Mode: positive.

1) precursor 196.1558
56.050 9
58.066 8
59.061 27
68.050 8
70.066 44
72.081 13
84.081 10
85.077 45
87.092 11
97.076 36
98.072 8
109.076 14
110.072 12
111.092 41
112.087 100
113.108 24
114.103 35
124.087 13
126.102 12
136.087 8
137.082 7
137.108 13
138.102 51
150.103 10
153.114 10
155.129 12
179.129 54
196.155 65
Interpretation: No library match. No confident formula. Losses from the precursor: NH3 to 179.129. Small ions: 155.129 C7H15N4+, 153.114 C7H13N4+, 150.103 C8H12N3+, 137.108 C8H13N2+, 136.087 C7H10N3+, 124.087 C6H10N3+, 114.103 C5H12N3+, 113.108 C6H13N2+, 112.087 C5H10N3+, 111.092 C6H11N2+, 110.072 C5H8N3+, 109.076 C6H9N2+, 98.072 C4H8N3+, 97.076 C5H9N2+, 87.092 C4H11N2+, 85.077 C4H9N2+, 59.061 C2H7N2+. RT = 625 s

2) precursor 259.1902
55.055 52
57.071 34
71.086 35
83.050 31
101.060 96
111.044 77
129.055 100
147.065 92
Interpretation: [M+H]+ of C14H26O4; probably Mono(2-ethylhexyl) adipate, CCCCC(CC)COC(=O)CCCCC(=O)O or a near isomer. (p = 0.83). RT = 550 s.
Annotated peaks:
  55.055 C4H7+
  57.071 C4H9+
  71.086 C5H11+
  83.050 C5H7O+
  101.060 C5H9O2+
  111.044 C6H7O2+
  129.055 C6H9O3+
  147.065 C6H11O4+
Ranked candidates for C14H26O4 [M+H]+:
  Mono(2-ethylhexyl) adipate, CCCCC(CC)COC(=O)CCCCC(=O)O (0.40)
  Diisobutyl adipate, CC(C)COC(=O)CCCCC(=O)OCC(C)C (0.04)
  none of these (0.56)

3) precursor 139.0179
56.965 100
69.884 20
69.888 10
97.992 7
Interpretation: Likely inorganic or metal-containing ion. (p = 0.65). RT = 396 s

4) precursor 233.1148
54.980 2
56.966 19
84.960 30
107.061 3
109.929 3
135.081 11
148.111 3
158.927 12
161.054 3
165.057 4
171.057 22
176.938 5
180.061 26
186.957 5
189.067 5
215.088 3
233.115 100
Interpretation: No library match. No confident formula. Small ions: 135.081 C9H11O+. RT = 267 s

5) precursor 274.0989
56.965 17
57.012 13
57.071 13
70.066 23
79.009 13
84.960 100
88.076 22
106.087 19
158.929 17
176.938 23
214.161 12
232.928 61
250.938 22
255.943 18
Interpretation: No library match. No confident formula. Small ions: 70.066 C4H8N+, 57.071 C4H9+. RT = 326 s

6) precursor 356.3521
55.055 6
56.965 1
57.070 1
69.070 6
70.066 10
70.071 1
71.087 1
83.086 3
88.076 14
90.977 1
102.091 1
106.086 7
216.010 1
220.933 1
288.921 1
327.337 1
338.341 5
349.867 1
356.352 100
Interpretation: [M+H]+ of C22H45NO2; probably n-oleyldiethanolamine, CCCCCCCCC=CCCCCCCCCN(CCO)CCO or a near isomer. (p = 0.71). RT = 404 s.
Annotated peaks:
  55.055 C4H7+
  57.070 C4H9+
  69.070 C5H9+
  70.066 C4H8N+
  71.087 C5H11+
  83.086 C6H11+
  88.076 C4H10NO+
  102.091 C5H12NO+
  106.086 C4H12NO2+
  356.352 C22H46NO2+ (precursor)
Ranked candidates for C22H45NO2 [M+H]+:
  n-oleyldiethanolamine, CCCCCCCCC=CCCCCCCCCN(CCO)CCO (0.71)
  none of these (0.29)

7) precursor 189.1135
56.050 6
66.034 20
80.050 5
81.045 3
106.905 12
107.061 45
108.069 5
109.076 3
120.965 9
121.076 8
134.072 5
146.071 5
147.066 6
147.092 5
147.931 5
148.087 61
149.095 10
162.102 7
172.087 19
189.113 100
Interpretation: The ion is C10H13N4+. This scan alone may not settle the call. (p = 0.98). RT = 719 s.
Annotated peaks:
  56.050 C3H6N+
  66.034 C4H4N+
  80.050 C5H6N+
  81.045 C4H5N2+
  107.061 C6H7N2+ loss of C4H6N2
  109.076 C6H9N2+ loss of C4H4N2
  121.076 C7H9N2+ loss of C3H4N2
  134.072 C7H8N3+ loss of C3H5N
  146.071 C8H8N3+ loss of C2H5N
  147.066 C7H7N4+ loss of C3H6
  147.092 C9H11N2+ loss of CH2N2
  148.087 C8H10N3+ loss of C2H3N
  149.095 C8H11N3+•
  162.102 C9H12N3+ loss of HCN
  172.087 C10H10N3+ loss of NH3
  189.113 C10H13N4+ (precursor)

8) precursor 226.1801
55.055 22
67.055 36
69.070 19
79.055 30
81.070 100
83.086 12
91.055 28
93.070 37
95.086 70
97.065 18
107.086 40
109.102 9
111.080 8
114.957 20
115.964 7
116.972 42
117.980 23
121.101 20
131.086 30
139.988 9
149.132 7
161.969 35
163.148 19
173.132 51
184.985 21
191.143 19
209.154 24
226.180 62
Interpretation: The ion is C13H24NO2+. This scan alone may not settle the call. (p = 0.98). RT = 495 s.
Annotated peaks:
  55.055 C4H7+
  67.055 C5H7+
  69.070 C5H9+
  79.055 C6H7+
  81.070 C6H9+
  83.086 C6H11+
  91.055 C7H7+
  93.070 C7H9+
  95.086 C7H11+
  97.065 C6H9O+
  107.086 C8H11+
  109.102 C8H13+
  111.080 C7H11O+
  121.101 C9H13+
  131.086 C10H11+ loss of C3H13NO2
  149.132 C11H17+ loss of C2H7NO2
  163.148 C12H19+ loss of CH5NO2
  173.132 C13H17+ loss of 2 H2O + NH3
  191.143 C13H19O+ loss of H2O + NH3
  209.154 C13H21O2+ loss of NH3
  226.180 C13H24NO2+ (precursor)

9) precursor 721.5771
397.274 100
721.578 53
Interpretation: Ion formula probably C47H77O5+. (p = 0.63). RT = 643 s.
Annotated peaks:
  397.274 C26H37O3+
  721.578 C47H77O5+ (precursor)

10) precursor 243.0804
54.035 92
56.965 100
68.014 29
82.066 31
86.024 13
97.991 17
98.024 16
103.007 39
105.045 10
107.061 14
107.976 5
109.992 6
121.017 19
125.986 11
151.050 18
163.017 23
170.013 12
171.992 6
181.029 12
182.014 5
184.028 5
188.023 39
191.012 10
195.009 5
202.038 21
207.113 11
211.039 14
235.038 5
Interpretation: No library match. No confident formula. Small ions: 107.061 C6H7N2+, 105.045 C6H5N2+, 98.024 C4H4NO2+, 86.024 C3H4NO2+, 82.066 C5H8N+, 68.014 C3H2NO+, 54.035 C3H4N+. RT = 314 s

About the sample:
MS platform: Q Exactive Plus
Study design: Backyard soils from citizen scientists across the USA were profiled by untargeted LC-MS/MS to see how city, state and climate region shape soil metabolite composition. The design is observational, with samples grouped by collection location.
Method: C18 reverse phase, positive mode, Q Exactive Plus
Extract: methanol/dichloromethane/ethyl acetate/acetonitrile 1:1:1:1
State: MO
Setting: city: Blue Springs
Material: backyard soil
Title: Universtiy of Oklahoma USA soils 2019
Keywords: soil, citizen science
Accession: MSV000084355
